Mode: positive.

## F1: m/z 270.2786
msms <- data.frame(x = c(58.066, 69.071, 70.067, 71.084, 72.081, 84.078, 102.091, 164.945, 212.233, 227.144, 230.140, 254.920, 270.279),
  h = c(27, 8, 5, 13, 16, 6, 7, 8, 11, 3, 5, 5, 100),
  ann = c("C3H8N+", "C5H9+", NA, NA, "C4H10N+", NA, "C5H12NO+", NA, NA, NA, NA, NA, "precursor"))
-> Best ion formula, uncertain: C17H36NO+. RT = 253 s

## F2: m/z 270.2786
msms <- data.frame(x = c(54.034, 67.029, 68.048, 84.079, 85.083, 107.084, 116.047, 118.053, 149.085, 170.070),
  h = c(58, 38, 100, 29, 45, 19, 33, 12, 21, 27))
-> Composition C17H36NO+; not identified further. This scan alone may not settle the call. Some main peaks are unassigned, so the spectrum may be mixed. RT = 254 s

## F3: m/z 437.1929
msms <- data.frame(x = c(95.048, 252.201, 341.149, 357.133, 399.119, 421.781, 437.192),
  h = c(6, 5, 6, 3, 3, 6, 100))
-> Best ion formula, uncertain: C24H30NaO6+. This scan alone may not settle the call. RT = 254 s

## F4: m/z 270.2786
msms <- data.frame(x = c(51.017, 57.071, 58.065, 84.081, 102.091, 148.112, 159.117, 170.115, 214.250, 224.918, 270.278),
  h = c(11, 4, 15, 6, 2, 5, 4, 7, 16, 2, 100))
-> Composition C17H36NO+; not identified further. This scan alone may not settle the call. RT = 255 s

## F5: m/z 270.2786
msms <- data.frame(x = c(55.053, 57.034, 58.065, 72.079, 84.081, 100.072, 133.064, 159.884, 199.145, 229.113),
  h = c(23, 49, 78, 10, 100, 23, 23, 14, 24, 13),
  ann = c("C4H7+", "C3H5O+", "C3H8N+", NA, "C5H10N+", NA, NA, NA, NA, NA))
-> Best ion formula, uncertain: C17H36NO+. RT = 255 s.
Ranked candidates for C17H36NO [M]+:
- dodecyl-[(E)-3-hydroxyprop-1-enyl]-dimethylazanium, CCCCCCCCCCCC[N+](C)(C)C=CCO, p=0.14
- dodecyl-dimethyl-(oxiran-2-ylmethyl)azanium, CCCCCCCCCCCC[N+](C)(C)CC1CO1, p=0.10
- dodecyl-[(E)-1-hydroxyprop-1-en-2-yl]-dimethylazanium, CCCCCCCCCCCC[N+](C)(C)C(C)=CO, p=0.05
- something else, p=0.71

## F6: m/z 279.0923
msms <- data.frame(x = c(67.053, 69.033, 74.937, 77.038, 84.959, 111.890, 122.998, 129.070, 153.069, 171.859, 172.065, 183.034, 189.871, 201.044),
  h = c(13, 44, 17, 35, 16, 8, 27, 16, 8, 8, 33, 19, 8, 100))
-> Composition C18H16OP+; not identified further. RT = 255 s

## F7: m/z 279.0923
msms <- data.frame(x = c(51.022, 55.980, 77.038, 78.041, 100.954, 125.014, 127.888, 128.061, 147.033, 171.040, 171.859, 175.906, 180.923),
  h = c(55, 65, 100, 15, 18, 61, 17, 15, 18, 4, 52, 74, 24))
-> Composition C18H16OP+; not identified further. This scan alone may not settle the call. Some main peaks are unassigned, so the spectrum may be mixed. RT = 255 s

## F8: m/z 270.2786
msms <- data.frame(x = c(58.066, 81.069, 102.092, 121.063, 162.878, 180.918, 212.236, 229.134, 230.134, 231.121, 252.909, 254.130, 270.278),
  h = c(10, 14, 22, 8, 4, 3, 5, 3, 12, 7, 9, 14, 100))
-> Best ion formula, uncertain: C17H36NO+. RT = 257 s

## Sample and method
Organism or sample type: Tunicata
Acquired on: 6545 Q-TOF LC/MS
Preparation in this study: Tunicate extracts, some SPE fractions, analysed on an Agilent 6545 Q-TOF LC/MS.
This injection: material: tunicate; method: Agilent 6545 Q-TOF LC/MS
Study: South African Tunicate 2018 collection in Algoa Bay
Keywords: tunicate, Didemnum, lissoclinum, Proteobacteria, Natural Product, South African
